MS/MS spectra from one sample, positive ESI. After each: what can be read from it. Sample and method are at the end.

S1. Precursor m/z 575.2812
strong (>30%): 217.133 [C13H17N2O+] 245.123 331.161 428.210
medium (5-30%): 120.083 [C8H10N+] 147.073 195.114 [C10H15N2O2+] 212.144 [C15H18N+] 216.092 218.140 219.136 226.123 [C15H16NO+] 227.118 [C14H15N2O+] 229.155 [C11H21N2O3+] 234.110 244.129 [C10H18N3O4+] 314.137 323.170 332.170 341.182 365.178 429.223
Assignment: Likely NC(=O)CCC(NC(=O)C1CCCN1C(=O)C1CCCN1C(=O)C(N)Cc1ccccc1)C(=O)NC(CO)C(=O)O or a close isomer (C27H38N6O8, [M+H]+). Likely class: Polypeptides. Estimated probability 0.72. RT 137 s.
Structure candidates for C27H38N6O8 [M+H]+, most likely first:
  NC(=O)CCC(NC(=O)C1CCCN1C(=O)C1CCCN1C(=O)C(N)Cc1ccccc1)C(=O)NC(CO)C(=O)O (72%)
  something else (28%)

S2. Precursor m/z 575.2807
strong (>30%): 120.081 [C8H10N+] 217.135 [C13H17N2O+] 245.130 331.164 428.212 429.216
medium (5-30%): 70.066 [C4H8N+] 198.124 [C9H16N3O2+] 216.102 [C13H14NO2+] 218.140 226.118 [C10H16N3O3+] 230.110 234.105 246.130 [C18H16N+] 313.149 314.139 323.170 332.155 [C12H22N5O6+] 341.178 376.177 [C20H26NO6+ loss of C7H13N5O2] 470.233 [C25H32N3O6+ loss of C2H7N3O2] 575.284 [C27H39N6O8+ precursor]
Assignment: Likely NC(=O)CCC(NC(=O)C1CCCN1C(=O)C1CCCN1C(=O)C(N)Cc1ccccc1)C(=O)NC(CO)C(=O)O or a close isomer (C27H38N6O8, [M+H]+). Likely class: Polypeptides. Estimated probability 0.74. RT 139 s.
Structure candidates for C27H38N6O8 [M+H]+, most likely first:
  NC(=O)CCC(NC(=O)C1CCCN1C(=O)C1CCCN1C(=O)C(N)Cc1ccccc1)C(=O)NC(CO)C(=O)O (74%)
  something else (26%)

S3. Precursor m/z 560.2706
strong (>30%): 169.097 [C8H13N2O2+] 245.113 [C10H17N2O5+]
medium (5-30%): 120.082 [C8H10N+] 141.102 [C7H13N2O+] 217.132 [C13H17N2O+] 246.117 298.158 316.167
weak (<5%): 70.069 98.067 142.110 170.103 199.104 203.099 211.151 270.158 299.168 360.191 392.183 393.193 489.223 560.266 [C27H38N5O8+ precursor]
Assignment: Likely CC(N)C(=O)N1CCCC1C(=O)NC(Cc1ccccc1)C(=O)N1CCCC1C(=O)NC(CCC(=O)O)C(=O)O or a close isomer (C27H37N5O8, [M+H]+). Estimated probability 0.75. RT 142 s.
Structure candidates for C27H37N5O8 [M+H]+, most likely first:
  CC(N)C(=O)N1CCCC1C(=O)NC(Cc1ccccc1)C(=O)N1CCCC1C(=O)NC(CCC(=O)O)C(=O)O (75%)
  something else (25%)

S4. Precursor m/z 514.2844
strong (>30%): 229.156 [C11H21N2O3+]
medium (5-30%): 159.078 [C6H11N2O3+] 187.073 [C7H11N2O4+] 230.155 [C15H20NO+]
weak (<5%): 70.070 72.078 116.073 127.086 132.103 167.083 183.148 188.073 197.125 213.095 239.172 256.133 270.141 284.129 286.150 301.150 369.177 415.228
Assignment: Ion formula probably C23H40N5O8+. This scan alone may not settle the call. Estimated probability 0.52. RT 145 s.

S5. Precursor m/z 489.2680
strong (>30%): 183.150 [C10H19N2O+] 211.144 [C11H19N2O2+] 233.128 [C13H17N2O2+] 261.123 [C14H17N2O3+] 279.132
medium (5-30%): 70.066 [C4H8N+] 86.097 [C5H12N+] 116.072 [C5H10NO2+] 136.076 [C8H10NO+] 184.153 201.122 [C9H17N2O3+] 212.140 [C10H18N3O2+] 217.137 234.132 244.130 [C10H18N3O4+] 245.129 [C14H17N2O2+] 262.120 263.141 264.139 [C18H18NO+] 374.204 [C20H28N3O4+ loss of C5H9NO2] 376.185 [C19H26N3O5+ loss of C6H11NO]
weak (<5%): 280.141
Assignment: [M+H]+ of C25H36N4O6; a weak lead is CC(C)CC(N)C(=O)N1CCCC1C(=O)NC(Cc1ccc(O)cc1)C(=O)N1CCCC1C(=O)O or something close to it. Likely class: Polypeptides. Estimated probability 0.52. RT 147 s.
Structure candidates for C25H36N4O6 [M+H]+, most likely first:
  CC(C)CC(N)C(=O)N1CCCC1C(=O)NC(Cc1ccc(O)cc1)C(=O)N1CCCC1C(=O)O (38%)
  CCC(C)C(N)C(=O)N1CCCC1C(=O)NC(Cc1ccc(O)cc1)C(=O)N1CCCC1C(=O)O (in silico) (6%)
  something else (56%)

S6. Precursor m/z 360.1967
strong (>30%): 229.157
medium (5-30%): 70.067 86.097 [C5H12N+] 95.085 [C7H11+] 116.069 [C5H10NO2+] 130.058 153.101 [C8H13N2O+] 158.094 168.081 183.144 188.149 [C10H22NS+ loss of C6H8N2O4] 211.086 212.106 213.086 [C9H13N2O4+ loss of C7H17NS] 215.129 [C11H19O4+ loss of C5H11N3S] 217.139 [C10H21N2OS+ loss of C6H9NO3] 230.161 231.156 244.165 [C11H22N3O3+ loss of C5H8OS] 251.137 [C13H19N2O3+ loss of C3H11NOS] 301.155 [C14H25N2O3S+ loss of C2H5NO] 326.144
Assignment: Ion formula probably C16H30N3O4S+. This scan alone may not settle the call. Estimated probability 0.70. RT 147 s.
Structure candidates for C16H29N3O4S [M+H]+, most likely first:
  Met-Pro-Ile, CCC(C)C(NC(=O)C1CCCN1C(=O)C(N)CCSC)C(=O)O (24%)
  Met-Pro-Leu, CSCCC(N)C(=O)N1CCCC1C(=O)NC(CC(C)C)C(=O)O (7%)
  something else (69%)

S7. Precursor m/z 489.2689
strong (>30%): 183.148 [C10H19N2O+] 211.145 [C11H19N2O2+] 233.128 [C13H17N2O2+] 261.122 263.138 [C14H19N2O3+] 279.134 [C14H19N2O4+]
medium (5-30%): 70.067 [C4H8N+] 98.062 116.073 120.084 136.076 [C8H10NO+] 184.148 201.121 [C9H17N2O3+] 209.096 [C15H13O+] 217.134 [C13H17N2O+] 229.152 [C11H21N2O3+] 234.128 [C17H16N+] 244.129 [C10H18N3O4+] 245.128 [C14H17N2O2+] 262.125 346.223 [C17H32NO6+ loss of C8H5N3] 376.185 [C19H26N3O5+ loss of C6H11NO]
Assignment: [M+H]+ of C25H36N4O6; a weak lead is CC(C)CC(N)C(=O)N1CCCC1C(=O)NC(Cc1ccc(O)cc1)C(=O)N1CCCC1C(=O)O or something close to it. Likely class: Polypeptides. Estimated probability 0.52. RT 149 s.
Structure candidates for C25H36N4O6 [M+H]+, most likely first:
  CC(C)CC(N)C(=O)N1CCCC1C(=O)NC(Cc1ccc(O)cc1)C(=O)N1CCCC1C(=O)O (38%)
  CCC(C)C(N)C(=O)N1CCCC1C(=O)NC(Cc1ccc(O)cc1)C(=O)N1CCCC1C(=O)O (in silico) (6%)
  something else (56%)

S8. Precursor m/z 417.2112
strong (>30%): 127.087 [C6H11N2O+] 155.083 [C7H11N2O2+]
medium (5-30%): 70.069 85.089 116.073 120.088 121.087 [C5H13O3+] 154.017 156.092 169.099 [C8H13N2O2+] 183.141 201.049 [C7H9N2O5+] 216.126 228.152 [C14H18N3+ loss of C7H11NO5] 229.154 [C11H21N2O3+ loss of C10H8N2O2] 256.131 274.144 [C16H20NO3+ loss of C5H9N3O2] 302.144 309.105 330.092 369.722 409.208
Assignment: C21H29N4O5+; most likely C21H28N4O5 as [M+H]+. No structure assigned. Likely class: Polypeptides. This scan alone may not settle the call. Estimated probability 0.82. RT 149 s.
Structure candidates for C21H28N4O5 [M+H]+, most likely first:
  NCC(=O)N1CCCC1C(=O)NC(Cc1ccccc1)C(=O)N1CCCC1C(=O)O (in silico) (12%)
  something else (88%)

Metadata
Species: Pseudomonas aeruginosa
Mass spectrometer: microTOF LC
Genotype: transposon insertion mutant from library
Extract: ethyl acetate/methanol
Strain: PA14
Project: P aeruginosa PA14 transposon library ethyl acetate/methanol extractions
